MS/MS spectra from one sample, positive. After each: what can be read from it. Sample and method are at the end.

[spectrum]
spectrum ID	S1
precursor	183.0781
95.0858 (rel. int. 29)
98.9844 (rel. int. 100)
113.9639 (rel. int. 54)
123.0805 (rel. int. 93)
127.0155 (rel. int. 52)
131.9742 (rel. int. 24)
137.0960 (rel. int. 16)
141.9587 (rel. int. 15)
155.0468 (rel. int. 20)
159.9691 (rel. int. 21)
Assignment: [M+H]+ of C6H15O4P; a weak lead is Triethyl phosphate, CCOP(=O)(OCC)OCC or something close to it. Much of the strong signal is not assigned to this ion. Observed at 265 s.

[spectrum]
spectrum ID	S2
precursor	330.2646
59.0494 (rel. int. 31) = C3H7O+
87.0443 (rel. int. 100) = C4H7O2+
89.0599 (rel. int. 79)
114.0915 (rel. int. 50) = C6H12NO+
130.1591 (rel. int. 62) = C8H20N+
131.0703 (rel. int. 36) = C6H11O3+
133.0859 (rel. int. 48)
163.0965 (rel. int. 100) = C7H15O4+
195.1225 (rel. int. 32)
207.1226 (rel. int. 45)
Assignment: Ion formula probably C18H36NO4+. Observed at 180 s.

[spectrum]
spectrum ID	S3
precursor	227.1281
109.0651 (rel. int. 29) = C7H9O+
121.1013 (rel. int. 38) = C9H13+
123.0805 (rel. int. 100) = C8H11O+
149.0962 (rel. int. 33) = C10H13O+ (C2H6O3 lost)
163.1116 (rel. int. 19) = C11H15O+ (CH2O2 + H2O lost)
169.0860 (rel. int. 65) = C9H13O3+ (C3H6O lost)
191.1065 (rel. int. 23) = C12H15O2+ (2 H2O lost)
209.1522 (rel. int. 24)
210.1854 (rel. int. 31)
227.1261 (rel. int. 44) = precursor
Assignment: Likely formula C12H18O4 ([M+H]+, ion C12H19O4+). Observed at 334 s.

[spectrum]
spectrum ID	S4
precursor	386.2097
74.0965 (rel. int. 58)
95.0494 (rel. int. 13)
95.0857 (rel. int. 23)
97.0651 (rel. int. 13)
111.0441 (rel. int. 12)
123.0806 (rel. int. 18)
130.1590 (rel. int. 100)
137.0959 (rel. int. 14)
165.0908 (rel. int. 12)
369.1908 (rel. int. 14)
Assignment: Low-mass fragments fit 130.1590 C8H20N+, 95.0857 C7H11+, 74.0965 C4H12N+. Ranked ion formulas (unconfirmed): C19H33NO5P+ 0.42. Observed at 318 s.

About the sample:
Study organism: Cyanobacteria
Acquired on: Q Exactive
Study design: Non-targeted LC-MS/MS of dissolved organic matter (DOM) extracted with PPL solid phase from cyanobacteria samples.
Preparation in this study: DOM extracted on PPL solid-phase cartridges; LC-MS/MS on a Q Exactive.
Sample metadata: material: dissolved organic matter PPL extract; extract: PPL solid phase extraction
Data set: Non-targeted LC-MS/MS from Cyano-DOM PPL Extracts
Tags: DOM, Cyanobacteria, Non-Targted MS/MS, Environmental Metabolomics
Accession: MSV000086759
